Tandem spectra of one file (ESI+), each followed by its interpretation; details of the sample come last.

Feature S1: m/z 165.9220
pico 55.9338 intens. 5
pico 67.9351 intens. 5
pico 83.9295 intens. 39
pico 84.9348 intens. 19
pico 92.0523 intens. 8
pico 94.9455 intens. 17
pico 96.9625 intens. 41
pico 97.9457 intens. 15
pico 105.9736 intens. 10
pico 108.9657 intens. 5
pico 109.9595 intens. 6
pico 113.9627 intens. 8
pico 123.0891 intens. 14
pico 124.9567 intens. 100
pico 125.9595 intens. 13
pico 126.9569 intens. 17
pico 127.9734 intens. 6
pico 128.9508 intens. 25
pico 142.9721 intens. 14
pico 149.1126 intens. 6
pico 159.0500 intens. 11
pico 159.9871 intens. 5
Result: Reads as inorganic or metal-containing ion. (p = 0.65). Retention time: 5.5 min.

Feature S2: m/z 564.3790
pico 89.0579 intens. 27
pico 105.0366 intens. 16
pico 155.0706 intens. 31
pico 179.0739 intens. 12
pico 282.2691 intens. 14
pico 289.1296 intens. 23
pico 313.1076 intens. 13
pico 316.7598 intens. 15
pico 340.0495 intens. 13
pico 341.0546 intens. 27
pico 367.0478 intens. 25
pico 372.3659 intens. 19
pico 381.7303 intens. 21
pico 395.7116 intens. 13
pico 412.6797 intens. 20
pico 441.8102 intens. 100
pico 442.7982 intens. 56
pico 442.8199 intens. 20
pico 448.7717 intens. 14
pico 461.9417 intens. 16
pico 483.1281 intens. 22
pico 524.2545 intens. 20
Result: Not annotated. Retention time: 5.5 min.

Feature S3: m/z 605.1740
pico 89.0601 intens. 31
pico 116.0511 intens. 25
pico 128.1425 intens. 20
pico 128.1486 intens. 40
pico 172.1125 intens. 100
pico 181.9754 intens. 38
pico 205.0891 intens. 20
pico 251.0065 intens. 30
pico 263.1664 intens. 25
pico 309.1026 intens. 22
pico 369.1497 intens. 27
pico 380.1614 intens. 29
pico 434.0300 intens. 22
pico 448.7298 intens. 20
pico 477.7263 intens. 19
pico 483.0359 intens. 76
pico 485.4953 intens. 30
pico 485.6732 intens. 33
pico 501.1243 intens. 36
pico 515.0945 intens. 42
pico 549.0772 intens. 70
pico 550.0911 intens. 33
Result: Unassigned. Retention time: 5.6 min.

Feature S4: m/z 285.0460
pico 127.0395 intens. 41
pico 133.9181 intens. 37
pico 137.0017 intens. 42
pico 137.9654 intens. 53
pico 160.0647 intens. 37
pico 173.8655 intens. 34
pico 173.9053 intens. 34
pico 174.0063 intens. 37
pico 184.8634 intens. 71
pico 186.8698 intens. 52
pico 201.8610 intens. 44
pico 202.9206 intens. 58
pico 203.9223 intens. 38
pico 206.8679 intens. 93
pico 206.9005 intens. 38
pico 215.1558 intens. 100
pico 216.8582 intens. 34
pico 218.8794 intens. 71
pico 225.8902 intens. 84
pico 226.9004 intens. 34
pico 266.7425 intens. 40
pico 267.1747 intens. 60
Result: Reads as inorganic or metal-containing ion. (p = 0.65). Retention time: 5.7 min.

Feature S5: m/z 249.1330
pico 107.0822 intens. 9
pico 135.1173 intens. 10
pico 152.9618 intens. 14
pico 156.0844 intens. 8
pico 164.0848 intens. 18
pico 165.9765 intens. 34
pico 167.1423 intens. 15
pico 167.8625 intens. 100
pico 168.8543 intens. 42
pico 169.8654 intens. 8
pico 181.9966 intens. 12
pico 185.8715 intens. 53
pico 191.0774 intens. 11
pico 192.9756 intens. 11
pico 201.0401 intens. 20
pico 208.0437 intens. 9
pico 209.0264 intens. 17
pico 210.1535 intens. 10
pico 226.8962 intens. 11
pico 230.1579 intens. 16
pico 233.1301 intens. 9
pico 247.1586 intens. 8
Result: No confident match or formula. Retention time: 5.9 min.

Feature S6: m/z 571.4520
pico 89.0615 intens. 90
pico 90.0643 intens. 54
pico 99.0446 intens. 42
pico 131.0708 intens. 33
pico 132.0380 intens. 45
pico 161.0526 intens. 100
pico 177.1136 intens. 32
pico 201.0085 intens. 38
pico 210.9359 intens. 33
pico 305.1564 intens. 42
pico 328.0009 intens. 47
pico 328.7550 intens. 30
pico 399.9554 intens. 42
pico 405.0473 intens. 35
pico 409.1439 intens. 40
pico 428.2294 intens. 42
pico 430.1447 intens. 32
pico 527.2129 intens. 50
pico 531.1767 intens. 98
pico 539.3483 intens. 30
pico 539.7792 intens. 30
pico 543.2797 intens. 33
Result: Unknown. Retention time: 6.0 min.

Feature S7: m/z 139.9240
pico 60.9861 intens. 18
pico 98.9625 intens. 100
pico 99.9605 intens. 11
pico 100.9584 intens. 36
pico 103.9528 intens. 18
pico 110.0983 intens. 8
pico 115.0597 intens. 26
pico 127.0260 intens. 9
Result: Reads as inorganic or metal-containing ion. (p = 0.80). Retention time: 6.1 min.

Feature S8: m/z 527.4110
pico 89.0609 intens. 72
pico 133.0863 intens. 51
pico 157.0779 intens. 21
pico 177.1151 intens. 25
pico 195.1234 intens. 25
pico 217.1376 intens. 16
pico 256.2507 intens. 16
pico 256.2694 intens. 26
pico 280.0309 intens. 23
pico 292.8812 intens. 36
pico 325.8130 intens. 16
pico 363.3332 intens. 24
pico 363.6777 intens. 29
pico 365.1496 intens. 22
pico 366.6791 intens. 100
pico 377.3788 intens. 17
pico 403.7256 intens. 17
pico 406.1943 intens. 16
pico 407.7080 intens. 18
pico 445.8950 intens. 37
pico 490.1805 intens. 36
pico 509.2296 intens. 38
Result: Best ion formula, uncertain: C34H55O4+. Much of the strong signal is not assigned to this ion. Retention time: 6.2 min.

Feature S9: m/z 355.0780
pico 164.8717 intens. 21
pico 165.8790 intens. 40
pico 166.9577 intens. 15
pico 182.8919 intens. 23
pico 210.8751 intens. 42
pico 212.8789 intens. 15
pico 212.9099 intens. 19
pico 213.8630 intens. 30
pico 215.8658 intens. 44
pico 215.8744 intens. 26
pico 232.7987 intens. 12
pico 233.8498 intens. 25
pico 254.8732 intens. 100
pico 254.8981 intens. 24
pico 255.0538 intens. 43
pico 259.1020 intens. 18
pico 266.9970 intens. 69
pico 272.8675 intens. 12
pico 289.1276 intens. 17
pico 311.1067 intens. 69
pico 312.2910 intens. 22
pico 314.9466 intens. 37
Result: Reads as inorganic or metal-containing ion. (p = 0.65). Retention time: 6.3 min.

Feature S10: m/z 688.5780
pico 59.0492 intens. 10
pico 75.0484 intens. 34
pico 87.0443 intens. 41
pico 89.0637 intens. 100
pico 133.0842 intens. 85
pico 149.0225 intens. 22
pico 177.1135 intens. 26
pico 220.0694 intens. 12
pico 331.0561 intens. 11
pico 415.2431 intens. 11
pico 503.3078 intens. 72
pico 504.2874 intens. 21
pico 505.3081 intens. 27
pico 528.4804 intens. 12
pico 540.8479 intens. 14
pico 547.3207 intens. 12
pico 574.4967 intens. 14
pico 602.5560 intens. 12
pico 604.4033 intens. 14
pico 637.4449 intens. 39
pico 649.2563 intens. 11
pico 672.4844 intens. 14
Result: Not annotated. Retention time: 6.5 min.

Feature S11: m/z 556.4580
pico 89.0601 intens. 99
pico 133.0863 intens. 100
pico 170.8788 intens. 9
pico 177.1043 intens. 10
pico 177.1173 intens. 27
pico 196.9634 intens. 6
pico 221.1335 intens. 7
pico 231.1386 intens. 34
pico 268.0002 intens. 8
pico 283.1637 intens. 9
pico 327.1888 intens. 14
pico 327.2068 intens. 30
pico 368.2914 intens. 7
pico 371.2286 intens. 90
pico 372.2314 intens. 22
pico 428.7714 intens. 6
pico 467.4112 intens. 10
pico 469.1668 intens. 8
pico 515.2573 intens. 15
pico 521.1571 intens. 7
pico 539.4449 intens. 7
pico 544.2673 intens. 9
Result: No confident match or formula. Retention time: 6.5 min.

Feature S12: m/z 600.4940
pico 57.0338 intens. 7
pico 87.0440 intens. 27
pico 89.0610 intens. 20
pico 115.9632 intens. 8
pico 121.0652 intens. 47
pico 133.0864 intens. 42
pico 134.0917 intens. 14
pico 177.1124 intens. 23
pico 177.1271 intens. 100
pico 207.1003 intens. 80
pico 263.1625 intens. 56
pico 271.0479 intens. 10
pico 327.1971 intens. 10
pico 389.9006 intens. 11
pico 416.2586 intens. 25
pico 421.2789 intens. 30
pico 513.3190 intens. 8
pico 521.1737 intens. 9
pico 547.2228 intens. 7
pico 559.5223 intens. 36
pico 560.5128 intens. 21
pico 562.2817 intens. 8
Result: Unassigned. Retention time: 6.6 min.

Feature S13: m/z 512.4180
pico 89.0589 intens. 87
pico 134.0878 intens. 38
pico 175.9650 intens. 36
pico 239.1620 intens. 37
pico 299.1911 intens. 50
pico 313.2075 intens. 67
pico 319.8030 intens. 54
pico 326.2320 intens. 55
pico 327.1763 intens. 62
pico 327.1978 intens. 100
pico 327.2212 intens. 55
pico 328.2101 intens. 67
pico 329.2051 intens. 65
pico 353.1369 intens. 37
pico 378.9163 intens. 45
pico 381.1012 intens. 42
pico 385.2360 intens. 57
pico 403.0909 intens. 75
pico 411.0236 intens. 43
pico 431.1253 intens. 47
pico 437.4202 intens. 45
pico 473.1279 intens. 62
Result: Best ion formula, uncertain: C26H58NO8+. This scan alone may not settle the call. Much of the strong signal is not assigned to this ion. Retention time: 6.6 min.

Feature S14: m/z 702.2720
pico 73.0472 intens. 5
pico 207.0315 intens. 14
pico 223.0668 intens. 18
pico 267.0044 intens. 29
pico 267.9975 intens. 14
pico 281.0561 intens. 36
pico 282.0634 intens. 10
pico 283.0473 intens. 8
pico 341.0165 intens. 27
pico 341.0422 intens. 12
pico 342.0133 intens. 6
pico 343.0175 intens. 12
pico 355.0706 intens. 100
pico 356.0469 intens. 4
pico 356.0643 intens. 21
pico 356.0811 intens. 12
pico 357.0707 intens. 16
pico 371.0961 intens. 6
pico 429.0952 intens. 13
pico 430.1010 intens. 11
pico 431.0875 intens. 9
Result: Reads as siloxane background ion. (p = 0.95). Retention time: 6.6 min.

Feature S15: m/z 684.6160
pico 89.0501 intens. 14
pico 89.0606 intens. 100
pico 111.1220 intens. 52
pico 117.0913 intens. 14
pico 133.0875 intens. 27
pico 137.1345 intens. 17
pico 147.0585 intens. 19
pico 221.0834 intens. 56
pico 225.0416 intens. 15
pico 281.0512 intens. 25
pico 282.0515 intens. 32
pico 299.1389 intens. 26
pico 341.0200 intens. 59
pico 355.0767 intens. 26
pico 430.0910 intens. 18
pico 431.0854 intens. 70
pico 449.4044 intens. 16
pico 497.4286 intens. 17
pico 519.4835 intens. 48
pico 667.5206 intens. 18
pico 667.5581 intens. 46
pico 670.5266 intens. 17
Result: Best ion formula, uncertain: C41H82NO6+. Retention time: 6.7 min.

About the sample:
Instrument: Xevo TQ MS
Study design: Pure cultures of the hyperparasitic fungus Lecanicillium psalliotae were grown on different solid substrates (oats, brown rice, white rice, coffee) to compare their metabolite profiles. Runs include blanks and a pooled QC.
Run type: blank
Data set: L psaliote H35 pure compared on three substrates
Tags: Hyperparasite fungi
Repository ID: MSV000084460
